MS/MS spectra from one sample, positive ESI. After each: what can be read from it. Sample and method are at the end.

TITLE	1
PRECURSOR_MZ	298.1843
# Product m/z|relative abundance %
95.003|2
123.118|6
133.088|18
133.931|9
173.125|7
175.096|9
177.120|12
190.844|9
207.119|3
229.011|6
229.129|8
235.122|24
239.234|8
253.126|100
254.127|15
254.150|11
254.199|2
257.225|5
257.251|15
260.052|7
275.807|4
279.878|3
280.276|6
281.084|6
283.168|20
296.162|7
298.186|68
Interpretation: Neutral losses: C2H7N to 253.126. Fragments with one fitting formula: 123.118 C9H15+. No formula scored well. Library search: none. RT 113 s.

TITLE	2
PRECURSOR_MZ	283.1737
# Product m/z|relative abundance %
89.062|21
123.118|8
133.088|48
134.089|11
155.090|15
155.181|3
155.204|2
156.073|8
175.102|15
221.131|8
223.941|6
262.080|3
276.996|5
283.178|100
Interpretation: Composition C12H27O7+; not identified further. This scan alone may not settle the call. Much of the strong signal is not assigned to this ion. RT 121 s.

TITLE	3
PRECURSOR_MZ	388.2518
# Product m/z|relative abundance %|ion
89.061|5|C4H9O2+ (*CCOCCO)
133.087|12|C6H13O3+ (*CCOCCOCCO)
134.090|1|
177.113|7|C8H17O4+ (*CCOCCOCCOCCO)
221.138|4|
265.165|2|
327.196|1|
341.263|1|
371.229|100|C16H35O9+ (loss of NH3)
372.231|16|
373.235|4|
386.216|1|
388.256|35|precursor
Interpretation: Likely Octaethylene glycol, OCCOCCOCCOCCOCCOCCOCCOCCO (C16H34O9, [M+NH4]+). Likely class: Organooxygen compounds. (p = 0.89). RT 145 s.
Possible structures for C16H34O9 [M+NH4]+ (probability): Octaethylene glycol, OCCOCCOCCOCCOCCOCCOCCOCCO: 0.89; something else: 0.11

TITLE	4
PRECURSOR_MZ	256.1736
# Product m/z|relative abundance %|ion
133.085|35|C6H13O3+ (*CCOCCOCCO)
133.098|24|
151.060|13|
166.946|23|
180.178|14|
239.149|100|C10H23O6+ (loss of NH3)
240.143|14|C9H22NO6+ (loss of CH4)
Interpretation: Likely pentaethylene glycol, OCCOCCOCCOCCOCCO (C10H22O6, [M+NH4]+). This scan alone may not settle the call. (p = 0.82). RT 112 s.
Possible structures for C10H22O6 [M+NH4]+ (probability): pentaethylene glycol, OCCOCCOCCOCCOCCO: 0.82; something else: 0.18

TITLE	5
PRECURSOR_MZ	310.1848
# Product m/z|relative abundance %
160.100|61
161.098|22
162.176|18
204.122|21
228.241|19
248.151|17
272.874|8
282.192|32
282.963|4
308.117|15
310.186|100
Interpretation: Composition C13H28NO7+; not identified further. This scan alone may not settle the call. RT 122 s.

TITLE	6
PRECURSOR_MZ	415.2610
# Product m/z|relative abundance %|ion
89.059|9|C4H9O2+
103.041|11|
116.071|9|C5H10NO2+
133.091|17|
160.094|12|
167.072|8|C9H11O3+
175.115|8|
176.099|7|
176.128|7|C8H18NO3+
177.114|13|C8H17O4+
204.136|9|
219.131|8|
229.061|7|
264.185|8|
292.173|18|
304.172|9|C14H26NO6+ (loss of C3H13NO3)
336.193|22|
370.250|12|
371.230|51|C16H35O9+ (loss of CH4N2)
371.424|8|
372.250|7|
379.994|9|
380.233|14|
382.222|7|
392.943|7|
398.240|100|C17H36NO9+ (loss of NH3)
399.236|22|C16H35N2O9+ (loss of CH4)
399.286|8|
Interpretation: Tentative composition C17H39N2O9+. Another ion of the same compound would help confirm this. (p = 0.74). RT 144 s.

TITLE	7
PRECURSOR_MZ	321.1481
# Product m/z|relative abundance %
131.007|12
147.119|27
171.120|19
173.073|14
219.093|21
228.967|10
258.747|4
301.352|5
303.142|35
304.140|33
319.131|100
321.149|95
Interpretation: Tentative composition C19H22NaO3+. Another ion of the same compound would help confirm this. RT 124 s.

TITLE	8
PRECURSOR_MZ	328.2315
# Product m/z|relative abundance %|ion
89.061|4|
133.087|3|
151.092|2|
164.115|2|
172.861|1|
177.115|6|
197.119|2|
239.155|3|
281.086|1|
283.125|2|
283.175|100|C12H27O7+ (loss of C2H7N)
284.179|8|
284.237|2|
310.183|3|
312.206|1|
328.234|71|precursor
Interpretation: [M+NH4]+ of C14H30O7; best candidate, uncertain: CCOCCOCCOCCOCCOCCOCCO. Likely class: Organooxygen compounds. This scan alone may not settle the call. (p = 0.57). RT 130 s.
Possible structures for C14H30O7 [M+NH4]+ (probability): CCOCCOCCOCCOCCOCCOCCO: 0.57; something else: 0.43

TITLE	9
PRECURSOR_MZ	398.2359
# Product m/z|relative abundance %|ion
116.071|28|C5H10NO2+
160.098|27|C7H14NO3+
176.127|50|C8H18NO3+
204.122|25|C9H18NO4+ (loss of C8H18O5)
205.134|12|
234.136|26|
238.108|19|
244.148|14|
248.151|28|C11H22NO5+ (loss of C6H14O4)
249.150|27|C15H21O3+ (loss of C2H15NO6)
266.158|13|C11H24NO6+ (loss of C6H12O3)
279.014|20|
292.178|20|C13H26NO6+ (loss of C4H10O3)
337.146|22|
345.161|20|
354.211|100|C15H32NO8+ (loss of C2H4O)
370.251|31|
382.206|18|C16H32NO9+ (loss of CH4)
382.461|3|
384.227|17|
389.246|20|
398.240|76|precursor
Interpretation: Tentative composition C17H36NO9+. This scan alone may not settle the call. (p = 0.65). RT 137 s.

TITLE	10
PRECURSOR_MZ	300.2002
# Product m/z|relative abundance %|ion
74.935|4|
116.083|5|
133.087|23|C6H13O3+ (*CCOCCOCCO)
145.049|5|C6H9O4+ (loss of C6H21NO3)
168.170|3|
172.962|3|
177.108|3|
185.126|4|
195.120|3|
197.123|3|
208.138|4|
239.150|6|C10H23O6+ (*OCCOCCOCCOCCOCCO)
240.116|2|
240.226|4|
241.107|3|
244.083|3|
245.933|4|
251.146|3|
282.035|3|
283.177|100|C12H27O7+ (loss of NH3)
284.183|21|
285.180|3|
298.198|4|
300.197|8|
Interpretation: Likely Hexaethylene glycol, OCCOCCOCCOCCOCCOCCO (C12H26O7, [M+NH4]+). (p = 0.82). RT 120 s.
Possible structures for C12H26O7 [M+NH4]+ (probability): Hexaethylene glycol, OCCOCCOCCOCCOCCOCCO: 0.82; something else: 0.18

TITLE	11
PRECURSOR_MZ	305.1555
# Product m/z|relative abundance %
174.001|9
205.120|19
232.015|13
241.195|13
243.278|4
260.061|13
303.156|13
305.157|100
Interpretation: Tentative composition C12H26NaO7+. Another ion of the same compound would help confirm this. RT 114 s.

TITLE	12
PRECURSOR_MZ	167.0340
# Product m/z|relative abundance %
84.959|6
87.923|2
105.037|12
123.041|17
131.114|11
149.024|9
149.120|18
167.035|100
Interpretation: C8H7O4+; most likely C8H6O4 as [M+H]+. No structure assigned. RT 131 s.

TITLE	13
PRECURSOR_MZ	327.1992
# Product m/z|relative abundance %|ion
89.060|57|C4H9O2+ (*CCOCCO)
99.119|4|
133.085|65|C6H13O3+ (*CCOCCOCCO)
133.114|17|
165.147|4|
169.151|4|
173.984|10|
177.108|52|
189.040|5|
221.133|11|
239.147|4|C10H23O6+ (*OCCOCCOCCOCCOCCO)
240.149|8|
245.034|4|
285.278|20|
320.209|4|
327.202|100|precursor
Interpretation: Likely heptaethylene glycol, OCCOCCOCCOCCOCCOCCOCCO (C14H30O8, [M+H]+). Likely class: Organooxygen compounds. This scan alone may not settle the call. (p = 0.78). RT 137 s.
Possible structures for C14H30O8 [M+H]+ (probability): heptaethylene glycol, OCCOCCOCCOCCOCCOCCOCCO: 0.78; something else: 0.22

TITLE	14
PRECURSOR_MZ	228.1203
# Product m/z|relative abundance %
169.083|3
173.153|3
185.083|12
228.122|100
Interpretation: Composition C9H19NNaO4+; not identified further. Another ion of the same compound would help confirm this. RT 136 s.

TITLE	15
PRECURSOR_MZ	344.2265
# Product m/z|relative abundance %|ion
89.062|3|
133.085|12|C6H13O3+
140.067|1|
144.066|1|
172.118|1|
177.114|4|
208.123|1|
221.137|3|
222.143|1|
239.146|1|
246.108|2|
265.166|2|
269.055|1|
283.179|1|
327.202|100|C14H31O8+ (loss of NH3)
327.265|2|
328.207|19|
328.252|1|
329.207|2|
342.206|1|
344.229|15|precursor
Interpretation: [M+NH4]+ of C14H30O8; best candidate, uncertain: heptaethylene glycol, OCCOCCOCCOCCOCCOCCOCCO. Another ion of the same compound would help confirm this. (p = 0.52). RT 135 s.

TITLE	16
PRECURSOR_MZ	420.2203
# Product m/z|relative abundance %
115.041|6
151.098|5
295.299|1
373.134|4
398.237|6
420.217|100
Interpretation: Tentative composition C17H35NNaO9+. Another ion of the same compound would help confirm this. RT 140 s.

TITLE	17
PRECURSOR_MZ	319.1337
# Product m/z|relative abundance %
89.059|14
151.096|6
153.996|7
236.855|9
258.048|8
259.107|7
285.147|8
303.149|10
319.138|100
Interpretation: Composition C12H24NaO8+; not identified further. Another ion of the same compound would help confirm this. RT 126 s.

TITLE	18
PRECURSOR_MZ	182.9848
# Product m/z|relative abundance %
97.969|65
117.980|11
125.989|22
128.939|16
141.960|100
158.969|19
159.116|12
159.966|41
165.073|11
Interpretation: Likely iron adduct ion: FeC5H7N2O2+. (p = 0.70). RT 116 s.

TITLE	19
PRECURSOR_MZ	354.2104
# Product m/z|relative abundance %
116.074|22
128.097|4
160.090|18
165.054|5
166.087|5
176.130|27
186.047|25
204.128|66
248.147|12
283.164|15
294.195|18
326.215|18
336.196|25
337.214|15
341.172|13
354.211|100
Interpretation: Composition C15H32NO8+; not identified further. This scan alone may not settle the call. RT 136 s.

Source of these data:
Organism or sample type: Homo sapiens
Mass spectrometer: maXis
Preparation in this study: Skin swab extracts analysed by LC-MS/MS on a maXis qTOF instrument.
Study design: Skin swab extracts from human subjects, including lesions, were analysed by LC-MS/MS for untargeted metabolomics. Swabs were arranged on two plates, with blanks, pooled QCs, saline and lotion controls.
Material: skin swab extract
Study: skin swabs
MassIVE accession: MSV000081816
